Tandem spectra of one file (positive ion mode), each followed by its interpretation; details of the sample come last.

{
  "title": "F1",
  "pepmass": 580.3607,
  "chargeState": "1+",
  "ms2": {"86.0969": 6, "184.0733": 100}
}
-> Ion C28H55NO9P+, likely [M+H]+ of C28H54NO9P; structure open. Likely class: Glycerophospholipids. Elutes at 820 s. Energy setting: 30.
Fragment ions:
- 184.0733 C5H15NO4P+
- 86.0969 C5H12N+

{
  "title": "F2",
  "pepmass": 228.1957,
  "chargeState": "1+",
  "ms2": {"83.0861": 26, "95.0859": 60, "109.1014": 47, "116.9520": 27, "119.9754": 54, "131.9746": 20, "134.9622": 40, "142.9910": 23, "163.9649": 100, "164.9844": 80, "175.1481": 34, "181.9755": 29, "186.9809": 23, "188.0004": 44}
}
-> Tentative composition C13H26NO2+. This spectrum alone may not be enough to confirm it. Much of the strong signal is not assigned to this ion. The spectrum may be mixed. Elutes at 822 s. Energy setting: 30.

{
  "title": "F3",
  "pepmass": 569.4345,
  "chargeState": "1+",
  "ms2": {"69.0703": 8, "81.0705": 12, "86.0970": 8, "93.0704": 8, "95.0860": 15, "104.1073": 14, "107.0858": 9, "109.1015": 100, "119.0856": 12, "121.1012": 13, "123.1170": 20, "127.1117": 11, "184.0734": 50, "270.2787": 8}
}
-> Low-mass fragments fit 127.1117 C8H15O+, 123.1170 C9H15+, 121.1012 C9H13+, 119.0856 C9H11+, 109.1015 C8H13+, 107.0858 C8H11+, 104.1073 C5H14NO+, 95.0860 C7H11+, 93.0704 C7H9+, 86.0970 C5H12N+, 81.0705 C6H9+, 69.0703 C5H9+. Ranked ion formulas (unconfirmed): C32H61N2O4S+ (89% of fragment height). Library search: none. Elutes at 823 s. Energy setting: 30.

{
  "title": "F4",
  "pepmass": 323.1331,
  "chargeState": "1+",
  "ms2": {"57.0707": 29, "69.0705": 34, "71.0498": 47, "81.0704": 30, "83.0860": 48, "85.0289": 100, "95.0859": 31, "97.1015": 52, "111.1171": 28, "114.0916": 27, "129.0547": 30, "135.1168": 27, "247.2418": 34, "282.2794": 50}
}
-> Tentative composition C13H23O9+. Elutes at 824 s. Energy setting: 30.
Fragment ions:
- 135.1168 C10H15+
- 129.0547 C6H9O3+
- 111.1171 C8H15+
- 97.1015 C7H13+
- 95.0859 C7H11+
- 85.0289 C4H5O2+
- 83.0860 C6H11+
- 81.0704 C6H9+
- 71.0498 C4H7O+
- 69.0705 C5H9+
- 57.0707 C4H9+

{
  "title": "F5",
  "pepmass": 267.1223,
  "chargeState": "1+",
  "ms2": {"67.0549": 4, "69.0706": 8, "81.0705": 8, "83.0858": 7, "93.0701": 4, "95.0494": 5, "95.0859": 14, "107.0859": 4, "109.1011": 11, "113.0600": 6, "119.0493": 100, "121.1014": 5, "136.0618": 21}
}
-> Ion C14H19O5+, likely [M+H]+ of C14H18O5; structure open. Likely class: Benzene and substituted derivatives. Elutes at 824 s. Energy setting: 30.
Fragment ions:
- 121.1014 C9H13+
- 119.0493 C8H7O+
- 113.0600 C6H9O2+
- 109.1011 C8H13+
- 107.0859 C8H11+
- 95.0859 C7H11+
- 95.0494 C6H7O+
- 93.0701 C7H9+
- 83.0858 C6H11+
- 81.0705 C6H9+
- 69.0706 C5H9+
- 67.0549 C5H7+

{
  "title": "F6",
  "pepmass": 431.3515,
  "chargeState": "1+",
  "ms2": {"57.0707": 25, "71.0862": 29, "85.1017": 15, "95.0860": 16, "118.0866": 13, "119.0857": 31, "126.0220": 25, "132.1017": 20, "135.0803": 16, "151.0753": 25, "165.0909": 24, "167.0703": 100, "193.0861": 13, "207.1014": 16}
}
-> Tentative composition C28H47O3+. Elutes at 824 s. Energy setting: 30.
Fragment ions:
- 207.1014 C12H15O3+
- 193.0861 C11H13O3+
- 167.0703 C9H11O3+
- 165.0909 C10H13O2+
- 151.0753 C9H11O2+
- 135.0803 C9H11O+
- 119.0857 C9H11+
- 95.0860 C7H11+
- 85.1017 C6H13+
- 71.0862 C5H11+
- 57.0707 C4H9+
Ranked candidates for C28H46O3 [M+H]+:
- CC(=CCC1=C(O)C(C)=C(C)C(=O)C1=O)CCCC(C)CCCC(C)CCCC(C)C 0.14
- CC1=C(C)C2=C(CCC(C)(CCCC(C)CCCC(C)CCCC(C)C)O2)C(=O)C1=O 0.13
- none of these 0.73

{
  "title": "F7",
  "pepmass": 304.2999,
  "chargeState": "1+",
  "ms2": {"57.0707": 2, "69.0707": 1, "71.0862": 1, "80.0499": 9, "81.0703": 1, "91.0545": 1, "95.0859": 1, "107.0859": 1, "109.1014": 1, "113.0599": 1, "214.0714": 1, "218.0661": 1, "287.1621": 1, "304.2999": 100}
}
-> The ion is C21H38N+. A better scan would help confirm this. Elutes at 827 s. Energy setting: 30.
Fragment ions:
- 304.2999 C21H38N+ precursor
- 109.1014 C8H13+
- 107.0859 C8H11+
- 95.0859 C7H11+
- 91.0545 C7H7+
- 81.0703 C6H9+
- 80.0499 C5H6N+
- 71.0862 C5H11+
- 69.0707 C5H9+
- 57.0707 C4H9+

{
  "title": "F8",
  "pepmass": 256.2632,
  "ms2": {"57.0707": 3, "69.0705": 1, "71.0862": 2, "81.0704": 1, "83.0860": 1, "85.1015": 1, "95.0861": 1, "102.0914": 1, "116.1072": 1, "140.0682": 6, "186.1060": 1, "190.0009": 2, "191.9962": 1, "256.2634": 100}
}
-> The ion is C16H34NO+. Likely class: Fatty Acyls. Elutes at 827 s. Energy setting: 30.
Fragment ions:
- 256.2634 C16H34NO+ precursor
- 116.1072 C6H14NO+
- 102.0914 C5H12NO+
- 95.0861 C7H11+
- 85.1015 C6H13+
- 83.0860 C6H11+
- 81.0704 C6H9+
- 71.0862 C5H11+
- 69.0705 C5H9+
- 57.0707 C4H9+

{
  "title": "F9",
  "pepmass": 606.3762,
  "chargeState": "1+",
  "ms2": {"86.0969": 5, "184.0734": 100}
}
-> Tentatively the lipid PC 22:2;O (C30H56NO9P, [M+H]+). Elutes at 829 s. Energy setting: 30.
Fragment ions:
- 184.0734 C5H15NO4P+
- 86.0969 C5H12N+

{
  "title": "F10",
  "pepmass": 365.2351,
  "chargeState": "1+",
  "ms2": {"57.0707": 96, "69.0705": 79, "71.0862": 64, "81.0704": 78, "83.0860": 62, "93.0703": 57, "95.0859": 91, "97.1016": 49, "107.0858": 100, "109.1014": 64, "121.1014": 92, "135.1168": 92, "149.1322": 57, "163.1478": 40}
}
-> Low-mass fragments fit 135.1168 C10H15+, 121.1014 C9H13+, 109.1014 C8H13+, 107.0858 C8H11+, 97.1016 C7H13+, 95.0859 C7H11+, 93.0703 C7H9+, 83.0860 C6H11+, 81.0704 C6H9+, 71.0862 C5H11+, 69.0705 C5H9+. No formula scored well. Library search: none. Elutes at 829 s. Energy setting: 30.

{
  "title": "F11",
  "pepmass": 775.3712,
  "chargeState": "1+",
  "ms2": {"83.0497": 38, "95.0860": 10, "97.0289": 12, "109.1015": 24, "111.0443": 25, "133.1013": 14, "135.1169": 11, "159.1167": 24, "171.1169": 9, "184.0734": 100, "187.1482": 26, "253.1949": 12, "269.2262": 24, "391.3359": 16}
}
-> Low-mass fragments fit 171.1169 C13H15+, 159.1167 C12H15+, 135.1169 C10H15+, 133.1013 C10H13+, 111.0443 C6H7O2+, 109.1015 C8H13+, 97.0289 C5H5O2+, 95.0860 C7H11+, 83.0497 C5H7O+. No formula scored well. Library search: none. Elutes at 832 s. Energy setting: 30.

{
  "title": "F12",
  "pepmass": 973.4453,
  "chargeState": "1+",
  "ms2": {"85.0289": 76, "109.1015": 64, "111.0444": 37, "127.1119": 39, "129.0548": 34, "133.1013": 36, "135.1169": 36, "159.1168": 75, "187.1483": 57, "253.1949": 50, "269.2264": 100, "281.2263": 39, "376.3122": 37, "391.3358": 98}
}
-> Low-mass fragments fit 159.1168 C12H15+, 135.1169 C10H15+, 133.1013 C10H13+, 129.0548 C6H9O3+, 127.1119 C8H15O+, 111.0444 C6H7O2+, 109.1015 C8H13+, 85.0289 C4H5O2+. No formula scored well. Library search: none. Elutes at 832 s. Energy setting: 30.

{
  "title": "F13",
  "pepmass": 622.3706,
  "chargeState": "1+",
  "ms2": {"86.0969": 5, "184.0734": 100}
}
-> Tentatively the lipid PC 22:2;O2 (C30H56NO10P, [M+H]+). Elutes at 833 s. Energy setting: 30.
Fragment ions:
- 184.0734 C5H15NO4P+
- 86.0969 C5H12N+

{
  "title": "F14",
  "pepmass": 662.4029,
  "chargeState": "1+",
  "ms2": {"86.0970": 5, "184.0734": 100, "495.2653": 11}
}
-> Tentative composition C33H61NO10P+. Elutes at 834 s. Energy setting: 30.
Fragment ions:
- 184.0734 C5H15NO4P+
- 86.0970 C5H12N+

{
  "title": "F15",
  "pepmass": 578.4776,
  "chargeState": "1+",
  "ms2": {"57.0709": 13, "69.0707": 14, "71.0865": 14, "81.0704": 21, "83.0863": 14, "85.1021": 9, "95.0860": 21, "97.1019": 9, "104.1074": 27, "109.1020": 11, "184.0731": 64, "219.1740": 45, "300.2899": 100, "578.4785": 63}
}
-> Low-mass fragments fit 109.1020 C8H13+, 104.1074 C5H14NO+, 97.1019 C7H13+, 95.0860 C7H11+, 81.0704 C6H9+. Possible markers: 104.1074 (choline). No formula scored well. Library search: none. Elutes at 835 s. Energy setting: 30.

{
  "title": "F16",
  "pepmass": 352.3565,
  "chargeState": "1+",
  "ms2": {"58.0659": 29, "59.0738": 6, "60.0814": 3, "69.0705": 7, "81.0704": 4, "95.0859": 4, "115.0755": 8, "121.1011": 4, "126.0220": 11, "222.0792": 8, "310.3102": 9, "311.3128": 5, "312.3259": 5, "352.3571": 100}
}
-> Tentative composition C23H46NO+. Elutes at 836 s. Energy setting: 30.
Fragment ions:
- 352.3571 C23H46NO+ precursor
- 312.3259 C20H42NO+
- 310.3102 C20H40NO+
- 121.1011 C9H13+
- 95.0859 C7H11+
- 81.0704 C6H9+
- 69.0705 C5H9+
- 60.0814 C3H10N+
- 58.0659 C3H8N+

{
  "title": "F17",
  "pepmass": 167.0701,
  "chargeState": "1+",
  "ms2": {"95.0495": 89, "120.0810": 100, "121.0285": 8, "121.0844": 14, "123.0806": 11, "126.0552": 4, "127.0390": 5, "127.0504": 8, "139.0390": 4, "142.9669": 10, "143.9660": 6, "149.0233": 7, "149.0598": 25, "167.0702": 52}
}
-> Precursor loses H2O to 149.0598, CO2 to 123.0806. Low-mass fragments fit 127.0504 C5H7N2O2+, 123.0806 C8H11O+, 95.0495 C6H7O+. No formula scored well. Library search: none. Elutes at 837 s. Energy setting: 30.

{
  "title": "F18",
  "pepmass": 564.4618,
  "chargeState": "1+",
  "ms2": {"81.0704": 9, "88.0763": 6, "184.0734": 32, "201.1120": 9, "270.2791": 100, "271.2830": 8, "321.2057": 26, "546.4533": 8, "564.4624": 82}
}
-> Low-mass fragments fit 88.0763 C4H10NO+, 81.0704 C6H9+. No formula scored well. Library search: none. Elutes at 839 s. Energy setting: 30.

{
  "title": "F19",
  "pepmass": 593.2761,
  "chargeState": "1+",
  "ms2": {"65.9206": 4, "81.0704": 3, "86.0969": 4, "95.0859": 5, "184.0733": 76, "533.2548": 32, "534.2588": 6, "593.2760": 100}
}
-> Low-mass fragments fit 95.0859 C7H11+, 86.0969 C5H12N+. Ranked ion formulas (unconfirmed): C33H39F2N4O2S+ (92% of fragment height). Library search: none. Elutes at 841 s. Energy setting: 30.

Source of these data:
Sample origin: Mus musculus
Instrument: Thermo Q Exactive Orbitrap
Material: kidney
Treatment: sham surgery
Strain: C57BL/6
Time: day 21 after surgery
Method: positive mode
Run details: chromatography: Reversed phase; ACQUITY UPLC® HSS T3 column
Project: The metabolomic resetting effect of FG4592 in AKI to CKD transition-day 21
